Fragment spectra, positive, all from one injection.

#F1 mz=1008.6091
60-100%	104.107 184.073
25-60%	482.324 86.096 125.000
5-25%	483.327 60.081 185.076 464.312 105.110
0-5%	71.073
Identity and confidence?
Low-mass fragments fit 104.107 C5H14NO+, 86.096 C5H12N+, 60.081 C3H10N+. Possible markers: 104.107 (choline). No confident formula. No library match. Eluted at 438 s.

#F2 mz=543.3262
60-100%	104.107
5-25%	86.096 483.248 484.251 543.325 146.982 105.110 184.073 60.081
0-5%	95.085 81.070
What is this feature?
Tentatively the lipid LPC 18:2 (C26H50NO7P, [M+Na]+). The selected precursor is its M+1 isotope peak. Eluted at 444 s.

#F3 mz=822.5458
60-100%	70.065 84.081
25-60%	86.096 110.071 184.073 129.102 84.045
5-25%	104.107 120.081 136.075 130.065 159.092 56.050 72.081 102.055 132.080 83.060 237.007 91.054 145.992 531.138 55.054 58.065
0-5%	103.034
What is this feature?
Low-mass fragments fit 159.092 C10H11N2+, 132.080 C9H10N+, 130.065 C9H8N+, 110.071 C5H8N3+, 104.107 C5H14NO+, 102.055 C4H8NO2+, 91.054 C7H7+, 86.096 C5H12N+, 84.081 C5H10N+, 84.045 C4H6NO+, 83.060 C4H7N2+, 72.081 C4H10N+, 70.065 C4H8N+, 58.065 C3H8N+, 56.050 C3H6N+, 55.054 C4H7+. Possible markers: 130.065 (indole methylene), 110.071 (histidine immonium), 104.107 (choline). No confident formula. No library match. Eluted at 450 s.

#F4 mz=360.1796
60-100%	163.075 [C10H11O2+] 105.033 [C7H5O+]
5-25%	58.065 268.299
Which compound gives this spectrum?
Best ion formula, uncertain: C20H26NO5+. Eluted at 452 s.
Chance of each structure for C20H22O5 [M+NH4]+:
- Di(propylene glycol) dibenzoate, CC(COCC(C)OC(=O)c1ccccc1)OC(=O)c1ccccc1 29%
- 2-(2-benzoyloxypropoxy)propyl benzoate, CC(COC(=O)c1ccccc1)OCC(C)OC(=O)c1ccccc1 19%
- 2-(1-benzoyloxypropan-2-yloxy)propyl benzoate, CC(COC(=O)c1ccccc1)OC(C)COC(=O)c1ccccc1 6%
- 3-(3-benzoyloxypropoxy)propyl benzoate, O=C(OCCCOCCCOC(=O)c1ccccc1)c1ccccc1 4%
- something else 42%

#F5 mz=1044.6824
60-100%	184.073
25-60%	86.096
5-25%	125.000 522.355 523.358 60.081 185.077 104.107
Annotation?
Low-mass fragments fit 104.107 C5H14NO+, 86.096 C5H12N+, 60.081 C3H10N+. No confident formula. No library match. Eluted at 459 s.

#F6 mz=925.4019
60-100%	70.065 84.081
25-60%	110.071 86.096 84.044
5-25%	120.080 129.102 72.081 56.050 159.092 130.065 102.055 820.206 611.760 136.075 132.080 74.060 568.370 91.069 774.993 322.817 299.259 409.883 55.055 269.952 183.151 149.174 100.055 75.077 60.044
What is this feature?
Low-mass fragments fit 159.092 C10H11N2+, 136.075 C8H10NO+, 132.080 C9H10N+, 130.065 C9H8N+, 110.071 C5H8N3+, 102.055 C4H8NO2+, 86.096 C5H12N+, 84.081 C5H10N+, 84.044 C4H6NO+, 74.060 C3H8NO+, 72.081 C4H10N+, 70.065 C4H8N+, 60.044 C2H6NO+, 56.050 C3H6N+, 55.055 C4H7+. Possible markers: 110.071 (histidine immonium), 86.096 (leucine or isoleucine immonium), 84.081 (lysine or pipecolate immonium). No confident formula. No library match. Eluted at 459 s.

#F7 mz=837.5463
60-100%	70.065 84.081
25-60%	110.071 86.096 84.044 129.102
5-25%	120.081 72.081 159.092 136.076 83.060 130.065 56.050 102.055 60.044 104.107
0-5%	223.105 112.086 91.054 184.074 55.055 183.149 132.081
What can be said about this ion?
Low-mass fragments fit 159.092 C10H11N2+, 136.076 C8H10NO+, 130.065 C9H8N+, 110.071 C5H8N3+, 104.107 C5H14NO+, 102.055 C4H8NO2+, 86.096 C5H12N+, 84.081 C5H10N+, 84.044 C4H6NO+, 83.060 C4H7N2+, 72.081 C4H10N+, 70.065 C4H8N+, 60.044 C2H6NO+, 56.050 C3H6N+. Possible markers: 110.071 (histidine immonium), 84.081 (lysine or pipecolate immonium), 84.044 (glutamate or glutamine fragment). No confident formula. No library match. Eluted at 459 s.

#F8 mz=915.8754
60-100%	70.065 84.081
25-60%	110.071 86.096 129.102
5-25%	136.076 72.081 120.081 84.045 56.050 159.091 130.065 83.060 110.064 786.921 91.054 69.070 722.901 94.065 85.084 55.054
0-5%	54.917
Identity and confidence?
Low-mass fragments fit 159.091 C10H11N2+, 136.076 C8H10NO+, 130.065 C9H8N+, 110.071 C5H8N3+, 94.065 C6H8N+, 91.054 C7H7+, 86.096 C5H12N+, 84.081 C5H10N+, 84.045 C4H6NO+, 83.060 C4H7N2+, 72.081 C4H10N+, 70.065 C4H8N+, 69.070 C5H9+, 56.050 C3H6N+, 55.054 C4H7+. Possible markers: 136.076 (tyrosine immonium), 110.071 (histidine immonium), 86.096 (leucine or isoleucine immonium). No confident formula. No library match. Eluted at 466 s.

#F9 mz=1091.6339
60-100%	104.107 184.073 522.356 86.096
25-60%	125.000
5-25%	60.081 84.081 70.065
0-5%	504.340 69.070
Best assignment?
Low-mass fragments fit 104.107 C5H14NO+, 86.096 C5H12N+, 84.081 C5H10N+, 70.065 C4H8N+, 60.081 C3H10N+. Possible markers: 104.107 (choline). No confident formula. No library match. Eluted at 467 s.

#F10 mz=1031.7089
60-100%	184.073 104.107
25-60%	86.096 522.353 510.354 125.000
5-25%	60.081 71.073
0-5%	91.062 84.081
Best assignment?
Low-mass fragments fit 104.107 C5H14NO+, 86.096 C5H12N+, 60.081 C3H10N+. Possible markers: 104.107 (choline). No confident formula. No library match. Eluted at 467 s.

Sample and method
Species: Mus musculus
Acquired on: Q Exactive
Run details: genotype: Baat knockout; extract: 70% methanol; material: liver
Project: BAAT knockout mouse metabolome
Repository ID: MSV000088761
